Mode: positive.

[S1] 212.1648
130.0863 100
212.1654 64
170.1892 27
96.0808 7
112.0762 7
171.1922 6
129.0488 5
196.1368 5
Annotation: Ion C12H22NO2+, likely [M+H]+ of C12H21NO2; structure open. (p = 0.84). Observed at 14.5 min.
Possible structures for C12H21NO2 [M+H]+ (probability): 0.14 1-(cyclohexylamino)cyclopentane-1-carboxylic acid, O=C(O)C1(NC2CCCCC2)CCCC1; 0.04 cyclohexyl piperidine-2-carboxylate, O=C(OC1CCCCC1)C1CCCCN1; 0.04 cyclohexyl piperidine-1-carboxylate, O=C(OC1CCCCC1)N1CCCCC1; 0.78 something else

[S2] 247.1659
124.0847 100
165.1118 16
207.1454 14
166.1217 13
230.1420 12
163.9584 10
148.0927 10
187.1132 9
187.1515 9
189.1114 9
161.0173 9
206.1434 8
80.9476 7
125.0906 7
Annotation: Ion formula probably C12H19N6+. This scan alone may not settle the call. Much of the strong signal is not assigned to this ion. Observed at 14.5 min.

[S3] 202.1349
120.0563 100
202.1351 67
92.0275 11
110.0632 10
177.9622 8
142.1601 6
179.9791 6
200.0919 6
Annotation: Ion formula probably C11H21ClN+. This scan alone may not settle the call. (p = 0.89). Observed at 14.5 min.

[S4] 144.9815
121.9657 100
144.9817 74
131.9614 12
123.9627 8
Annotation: Likely inorganic or metal-containing ion. (p = 0.80). Observed at 14.6 min.

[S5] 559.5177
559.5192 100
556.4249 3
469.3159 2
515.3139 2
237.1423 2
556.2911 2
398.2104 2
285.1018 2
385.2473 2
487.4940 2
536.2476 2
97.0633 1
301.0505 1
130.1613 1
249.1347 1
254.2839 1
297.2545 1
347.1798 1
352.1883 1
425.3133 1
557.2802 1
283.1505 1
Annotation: The ion is C34H68N2NaO2+. This ion alone may not settle the call. Observed at 14.4 min.

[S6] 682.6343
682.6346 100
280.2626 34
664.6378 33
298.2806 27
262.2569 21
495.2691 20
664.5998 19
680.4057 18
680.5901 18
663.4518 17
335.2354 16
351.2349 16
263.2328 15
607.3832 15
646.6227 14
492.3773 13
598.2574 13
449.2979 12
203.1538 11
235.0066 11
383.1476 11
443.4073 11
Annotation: Fragments: 443.4073 C27H55O4+, 280.2626 C18H34NO+. A weak lead: Cer 42:1;O4, C42H83NO5, [M+H]+. Much of the strong signal is not assigned to this ion. Observed at 14.4 min.

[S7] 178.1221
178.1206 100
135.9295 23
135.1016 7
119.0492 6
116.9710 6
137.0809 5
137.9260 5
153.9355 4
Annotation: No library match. Formula: undetermined. Losses from the precursor: C3H9N to 119.0492. Observed at 14.4 min.

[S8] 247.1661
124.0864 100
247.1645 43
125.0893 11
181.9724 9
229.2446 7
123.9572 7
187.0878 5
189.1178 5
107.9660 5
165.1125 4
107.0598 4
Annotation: Ion formula probably C12H19N6+. This scan alone may not settle the call. (p = 0.90). Observed at 14.6 min.

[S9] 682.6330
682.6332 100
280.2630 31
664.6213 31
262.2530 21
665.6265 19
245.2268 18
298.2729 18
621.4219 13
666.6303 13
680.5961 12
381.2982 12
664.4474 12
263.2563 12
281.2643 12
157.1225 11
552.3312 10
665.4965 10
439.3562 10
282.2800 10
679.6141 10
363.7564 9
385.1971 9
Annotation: Likely the lipid Cer 42:1;O4 (C42H83NO5, [M+H]+). Observed at 14.5 min.

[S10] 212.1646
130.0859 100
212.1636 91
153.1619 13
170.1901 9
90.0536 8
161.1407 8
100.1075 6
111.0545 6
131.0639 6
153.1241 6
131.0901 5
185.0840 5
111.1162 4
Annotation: Ion C12H22NO2+, likely [M+H]+ of C12H21NO2; structure open. This scan alone may not settle the call. (p = 0.81). Observed at 14.6 min.
Possible structures for C12H21NO2 [M+H]+ (probability): 0.13 1-(cyclohexylamino)cyclopentane-1-carboxylic acid, O=C(O)C1(NC2CCCCC2)CCCC1; 0.04 cyclohexyl piperidine-2-carboxylate, O=C(OC1CCCCC1)C1CCCCN1; 0.03 cyclohexyl piperidine-1-carboxylate, O=C(OC1CCCCC1)N1CCCCC1; 0.80 something else

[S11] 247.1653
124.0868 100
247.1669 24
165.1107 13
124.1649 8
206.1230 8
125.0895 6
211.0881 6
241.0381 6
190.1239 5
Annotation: Ion formula probably C12H19N6+. This scan alone may not settle the call. (p = 0.89). Observed at 14.5 min.

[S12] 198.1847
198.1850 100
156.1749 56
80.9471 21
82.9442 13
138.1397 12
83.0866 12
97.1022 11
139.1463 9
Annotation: Main product ions: 156.1749 C10H22N+, 97.1022 C7H13+, 83.0866 C6H11+. Ion C12H24NO+, likely [M+H]+ of C12H23NO; structure open. (p = 0.82). Observed at 14.5 min.
Possible structures for C12H23NO [M+H]+ (probability): 0.34 N-dec-9-enylacetamide, C=CCCCCCCCCNC(C)=O; 0.66 something else

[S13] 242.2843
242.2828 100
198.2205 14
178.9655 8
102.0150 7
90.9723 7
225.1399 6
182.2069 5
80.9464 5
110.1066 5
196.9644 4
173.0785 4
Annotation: The ion is C16H36N+. Observed at 14.4 min.

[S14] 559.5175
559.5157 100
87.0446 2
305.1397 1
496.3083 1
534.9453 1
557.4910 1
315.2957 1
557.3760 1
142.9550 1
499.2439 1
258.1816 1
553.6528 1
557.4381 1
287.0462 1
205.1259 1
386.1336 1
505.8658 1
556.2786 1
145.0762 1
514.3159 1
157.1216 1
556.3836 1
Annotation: The ion is C34H68N2NaO2+. This ion alone may not settle the call. Observed at 14.4 min.

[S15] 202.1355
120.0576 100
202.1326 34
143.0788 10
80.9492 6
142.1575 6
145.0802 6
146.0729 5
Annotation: The ion is C11H21ClN+. This scan alone may not settle the call. (p = 0.92). Observed at 14.6 min.

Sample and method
Acquired on: maXis
Run type: blank
Study: CalTech murine model autism study
